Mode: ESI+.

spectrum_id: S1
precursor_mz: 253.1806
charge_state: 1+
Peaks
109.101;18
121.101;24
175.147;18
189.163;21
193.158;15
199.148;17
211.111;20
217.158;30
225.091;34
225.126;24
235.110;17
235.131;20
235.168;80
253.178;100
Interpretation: Best ion formula, uncertain: C15H25O3+. Confidence 0.80. Eluted at 476 s.
Annotated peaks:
- m/z 253.178 precursor
- m/z 235.168 C15H23O2+
- m/z 217.158 C15H21O+
- m/z 199.148 C15H19+
- m/z 193.158 C13H21O+
- m/z 189.163 C14H21+
- m/z 175.147 C13H19+
- m/z 121.101 C9H13+
- m/z 109.101 C8H13+

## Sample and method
Source given for the study: environmental samples
Acquired on: LTQ Orbitrap Elite
Study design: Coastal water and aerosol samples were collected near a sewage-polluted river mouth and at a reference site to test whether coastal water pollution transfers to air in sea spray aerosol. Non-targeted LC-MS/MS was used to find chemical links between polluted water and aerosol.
Material: sea spray aerosol on filter
Study: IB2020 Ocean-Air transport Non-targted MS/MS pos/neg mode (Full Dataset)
